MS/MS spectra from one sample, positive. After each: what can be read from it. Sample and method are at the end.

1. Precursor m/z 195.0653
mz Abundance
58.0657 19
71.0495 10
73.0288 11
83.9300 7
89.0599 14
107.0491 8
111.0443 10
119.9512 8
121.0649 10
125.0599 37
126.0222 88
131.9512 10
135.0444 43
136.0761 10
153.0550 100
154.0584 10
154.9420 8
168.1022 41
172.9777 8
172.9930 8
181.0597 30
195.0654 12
Ion C10H11O4+, likely [M+H]+ of C10H10O4; structure open. A better scan would help confirm this. RT = 0.4 min.
Assigned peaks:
  195.0654 C10H11O4+ (precursor)
  153.0550 C8H9O3+ loss of C2H2O
  135.0444 C8H7O2+ loss of C2H4O2
  125.0599 C7H9O2+ loss of C3H2O2
  121.0649 C8H9O+ loss of C2H2O3
  111.0443 C6H7O2+ loss of C4H4O2
  107.0491 C7H7O+ loss of C3H4O3
  73.0288 C3H5O2+
  71.0495 C4H7O+

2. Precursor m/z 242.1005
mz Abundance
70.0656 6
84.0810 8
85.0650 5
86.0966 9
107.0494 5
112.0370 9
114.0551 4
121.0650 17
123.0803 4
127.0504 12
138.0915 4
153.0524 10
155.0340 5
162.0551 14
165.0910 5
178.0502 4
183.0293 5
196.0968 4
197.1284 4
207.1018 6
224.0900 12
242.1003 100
Tentative composition C9H17NNaO5+. RT = 0.5 min.
Chance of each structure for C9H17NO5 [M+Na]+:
  pantothenic acid, CC(C)(CO)C(O)C(=O)NCCC(=O)O, p=0.36
  not listed, p=0.64
Assigned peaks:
  242.1003 C9H17NNaO5+ (precursor)
  224.0900 C9H15NNaO4+ loss of H2O
  155.0340 C7H7O4+ loss of C2H10NNaO
  153.0524 C6H10NaO3+ loss of C3H7NO2
  138.0915 C8H12NO+
  123.0803 C8H11O+
  121.0650 C8H9O+
  114.0551 C5H8NO2+
  112.0370 C3H7NNaO2+
  107.0494 C7H7O+
  86.0966 C5H12N+
  85.0650 C5H9O+
  84.0810 C5H10N+
  70.0656 C4H8N+

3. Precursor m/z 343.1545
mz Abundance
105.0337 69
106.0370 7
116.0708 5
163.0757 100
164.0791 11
[M+H]+ of C20H22O5; probably Di(propylene glycol) dibenzoate, CC(COCC(C)OC(=O)c1ccccc1)OC(=O)c1ccccc1 or a near isomer. A better scan would help confirm this. RT = 0.4 min.
Chance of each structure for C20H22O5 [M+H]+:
  Di(propylene glycol) dibenzoate, CC(COCC(C)OC(=O)c1ccccc1)OC(=O)c1ccccc1, p=0.43
  2-(2-benzoyloxypropoxy)propyl benzoate, CC(COC(=O)c1ccccc1)OCC(C)OC(=O)c1ccccc1, p=0.14
  3-(3-benzoyloxypropoxy)propyl benzoate, O=C(OCCCOCCCOC(=O)c1ccccc1)c1ccccc1, p=0.07
  2-(1-benzoyloxypropan-2-yloxy)propyl benzoate, CC(COC(=O)c1ccccc1)OC(C)COC(=O)c1ccccc1, p=0.04
  not listed, p=0.32
Assigned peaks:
  163.0757 C10H11O2+
  105.0337 C7H5O+

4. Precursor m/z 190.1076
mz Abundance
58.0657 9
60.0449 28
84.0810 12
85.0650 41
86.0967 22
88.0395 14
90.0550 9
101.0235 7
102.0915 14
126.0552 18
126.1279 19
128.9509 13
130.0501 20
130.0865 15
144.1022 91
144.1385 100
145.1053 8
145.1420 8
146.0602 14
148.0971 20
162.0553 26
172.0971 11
Composition C8H16NO4+; not identified further. RT = 0.4 min.
Assigned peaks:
  172.0971 C8H14NO3+ loss of H2O
  148.0971 C6H14NO3+ loss of C2H2O
  144.1022 C7H14NO2+ loss of CH2O2
  130.0865 C6H12NO2+ loss of C2H4O2
  130.0501 C5H8NO3+ loss of C3H8O
  126.0552 C6H8NO2+ loss of C2H8O2
  102.0915 C5H12NO+ loss of C3H4O3
  101.0235 C4H5O3+ loss of C4H11NO
  90.0550 C3H8NO2+
  88.0395 C3H6NO2+
  86.0967 C5H12N+
  85.0650 C5H9O+
  84.0810 C5H10N+
  60.0449 C2H6NO+
  58.0657 C3H8N+

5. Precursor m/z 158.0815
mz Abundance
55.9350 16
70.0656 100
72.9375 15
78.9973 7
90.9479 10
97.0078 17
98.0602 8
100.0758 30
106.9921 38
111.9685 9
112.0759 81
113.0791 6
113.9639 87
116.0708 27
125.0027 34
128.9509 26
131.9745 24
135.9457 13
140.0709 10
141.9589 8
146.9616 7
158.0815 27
[M+H]+ of C7H11NO3, probably N-acetylproline, CC(=O)N1CCCC1C(=O)O. Some main peaks are unassigned, so the spectrum may be mixed. RT = 0.5 min

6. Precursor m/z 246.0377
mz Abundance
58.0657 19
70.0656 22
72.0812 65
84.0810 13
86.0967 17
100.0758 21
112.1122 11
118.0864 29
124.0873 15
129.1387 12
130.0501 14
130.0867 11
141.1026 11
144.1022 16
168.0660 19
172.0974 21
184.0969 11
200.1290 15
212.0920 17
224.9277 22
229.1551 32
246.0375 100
Composition C10H9NNaO5+; not identified further. This ion alone may not settle the call. Some main peaks are unassigned, so the spectrum may be mixed. RT = 0.5 min

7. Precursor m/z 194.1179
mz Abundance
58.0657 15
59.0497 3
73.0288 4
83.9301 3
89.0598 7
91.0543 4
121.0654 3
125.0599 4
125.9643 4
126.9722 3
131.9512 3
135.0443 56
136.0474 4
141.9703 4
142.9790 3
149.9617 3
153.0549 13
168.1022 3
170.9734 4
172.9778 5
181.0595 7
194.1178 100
Tentative composition C11H16NO2+. RT = 0.5 min.
Chance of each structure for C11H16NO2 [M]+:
  (3-carboxyphenyl)methyl-trimethylazanium, C[N+](C)(C)Cc1cccc(C(=O)O)c1, p=0.36
  (4-carboxyphenyl)methyl-trimethylazanium, C[N+](C)(C)Cc1ccc(C(=O)O)cc1, p=0.05
  not listed, p=0.59
Assigned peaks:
  194.1178 C11H16NO2+ (precursor)
  168.1022 C9H14NO2+ loss of C2H2
  135.0443 C8H7O2+ loss of C3H9N
  125.0599 C7H9O2+ loss of C4H7N
  121.0654 C8H9O+ loss of C3H7NO
  91.0543 C7H7+
  73.0288 C3H5O2+
  59.0497 C3H7O+
  58.0657 C3H8N+

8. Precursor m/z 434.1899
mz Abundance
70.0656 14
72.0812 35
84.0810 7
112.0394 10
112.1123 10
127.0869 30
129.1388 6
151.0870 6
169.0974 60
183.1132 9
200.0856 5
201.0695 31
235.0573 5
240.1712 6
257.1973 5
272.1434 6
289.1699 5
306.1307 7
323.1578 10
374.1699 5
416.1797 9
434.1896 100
Ion C17H32N5O4S2+, likely [M+H]+ of C17H31N5O4S2; structure open. Likely class: Carboxylic acids and derivatives. RT = 0.4 min.
Assigned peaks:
  434.1896 C17H32N5O4S2+ (precursor)
  416.1797 C17H30N5O3S2+ loss of H2O
  323.1578 C12H27N4O2S2+
  306.1307 C12H24N3O2S2+
  289.1699 C12H25N4O2S+
  272.1434 C12H22N3O2S+
  257.1973 C12H25N4O2+
  240.1712 C12H22N3O2+
  200.0856 C8H14N3OS+
  183.1132 C9H15N2O2+
  169.0974 C8H13N2O2+
  151.0870 C8H11N2O+
  129.1388 C7H17N2+
  127.0869 C6H11N2O+
  112.1123 C7H14N+
  112.0394 C5H6NO2+
  84.0810 C5H10N+
  72.0812 C4H10N+
  70.0656 C4H8N+

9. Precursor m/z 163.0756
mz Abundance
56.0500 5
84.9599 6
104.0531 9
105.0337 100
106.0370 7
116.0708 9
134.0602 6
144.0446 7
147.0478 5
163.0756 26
Tentatively Benzoylacetone, CC(=O)CC(=O)c1ccccc1 (C10H10O2, [M+H]+). RT = 0.4 min.
Chance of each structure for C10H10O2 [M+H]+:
  Benzoylacetone, CC(=O)CC(=O)c1ccccc1, p=0.59
  Allyl benzoate, C=CCOC(=O)c1ccccc1, p=0.03
  not listed, p=0.38
Assigned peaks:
  163.0756 C10H11O2+ (precursor)
  105.0337 C7H5O+ loss of C3H6O

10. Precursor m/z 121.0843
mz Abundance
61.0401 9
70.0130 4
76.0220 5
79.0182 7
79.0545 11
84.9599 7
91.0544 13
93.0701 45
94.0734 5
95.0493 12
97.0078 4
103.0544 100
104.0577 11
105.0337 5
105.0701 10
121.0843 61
Composition C8H10N+; not identified further. What was isolated is the M+1 isotope of that ion. RT = 0.5 min

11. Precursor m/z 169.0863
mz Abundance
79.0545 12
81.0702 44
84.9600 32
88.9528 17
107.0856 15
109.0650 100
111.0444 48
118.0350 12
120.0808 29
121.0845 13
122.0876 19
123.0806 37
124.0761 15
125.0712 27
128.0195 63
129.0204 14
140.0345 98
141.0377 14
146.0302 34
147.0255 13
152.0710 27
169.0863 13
Losses from the precursor: CH2O2 to 123.0806, C2H4O2 to 109.0650. Small ions: 125.0712 C6H9N2O+, 124.0761 C7H10NO+, 123.0806 C8H11O+, 120.0808 C8H10N+, 111.0444 C6H7O2+, 109.0650 C7H9O+, 107.0856 C8H11+, 81.0702 C6H9+, 79.0545 C6H7+. RT = 0.5 min

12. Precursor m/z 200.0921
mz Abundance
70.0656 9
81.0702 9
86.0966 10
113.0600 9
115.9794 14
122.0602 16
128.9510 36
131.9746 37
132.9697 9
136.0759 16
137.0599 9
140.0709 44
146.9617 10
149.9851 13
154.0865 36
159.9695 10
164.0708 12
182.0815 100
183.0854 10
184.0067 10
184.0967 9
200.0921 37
Ion C9H14NO4+, likely [M+H]+ of C9H13NO4; structure open. RT = 0.5 min.
Assigned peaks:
  200.0921 C9H14NO4+ (precursor)
  182.0815 C9H12NO3+ loss of H2O
  164.0708 C9H10NO2+ loss of 2 H2O
  154.0865 C8H12NO2+ loss of CH2O2
  140.0709 C7H10NO2+ loss of C2H4O2
  137.0599 C8H9O2+ loss of CH5NO2
  136.0759 C8H10NO+ loss of CH2O2 + H2O
  122.0602 C7H8NO+ loss of C2H6O3
  113.0600 C6H9O2+ loss of C3H5NO2
  86.0966 C5H12N+
  81.0702 C6H9+
  70.0656 C4H8N+

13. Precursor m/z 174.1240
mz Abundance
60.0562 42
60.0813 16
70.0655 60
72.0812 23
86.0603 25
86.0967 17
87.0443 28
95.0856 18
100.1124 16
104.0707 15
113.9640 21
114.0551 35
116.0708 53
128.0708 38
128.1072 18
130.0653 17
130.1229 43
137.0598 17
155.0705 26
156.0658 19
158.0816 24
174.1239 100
Ion C7H16N3O2+, likely [M+H]+ of C7H15N3O2; structure open. RT = 0.4 min.
Assigned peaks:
  174.1239 C7H16N3O2+ (precursor)
  128.0708 C6H10NO2+ loss of CH6N2
  116.0708 C5H10NO2+ loss of C2H6N2
  114.0551 C5H8NO2+ loss of C2H8N2
  104.0707 C4H10NO2+ loss of C3H6N2
  100.1124 C6H14N+ loss of CH2N2O2
  87.0443 C4H7O2+ loss of C3H9N3
  86.0967 C5H12N+ loss of C2H4N2O2
  86.0603 C4H8NO+ loss of C3H8N2O
  72.0812 C4H10N+
  70.0655 C4H8N+
  60.0813 C3H10N+

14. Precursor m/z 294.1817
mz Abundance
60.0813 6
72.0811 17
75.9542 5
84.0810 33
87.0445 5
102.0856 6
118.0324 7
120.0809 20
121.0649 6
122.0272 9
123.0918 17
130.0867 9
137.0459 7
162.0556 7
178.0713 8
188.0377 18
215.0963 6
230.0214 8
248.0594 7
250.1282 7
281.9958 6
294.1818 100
Tentative composition C15H24N3O3+. RT = 0.5 min.
Chance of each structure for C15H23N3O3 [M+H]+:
  Lysylphenylalanine, NCCCCC(N)C(=O)NC(Cc1ccccc1)C(=O)O, p=0.13
  phenylalanyllysine, NCCCCC(NC(=O)C(N)Cc1ccccc1)C(=O)O, p=0.13
  not listed, p=0.74
Assigned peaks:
  294.1818 C15H24N3O3+ (precursor)
  162.0556 C9H8NO2+
  130.0867 C6H12NO2+
  123.0918 C7H11N2+
  121.0649 C8H9O+
  120.0809 C8H10N+
  87.0445 C4H7O2+
  84.0810 C5H10N+
  72.0811 C4H10N+
  60.0813 C3H10N+

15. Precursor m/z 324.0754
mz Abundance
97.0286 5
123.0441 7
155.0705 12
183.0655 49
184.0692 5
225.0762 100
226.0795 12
Small ions: 155.0705 C8H11O3+, 123.0441 C7H7O2+, 97.0286 C5H5O2+. Ranked ion formulas (unconfirmed): C11H18NO8S+, score 0.38. RT = 0.4 min

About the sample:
Organism or sample type: Mus musculus
MS platform: Q Exactive
Method: C18 positive mode DDA Q Exactive
Material: feces
Title: Maternal Infant Mouse Antibiotics
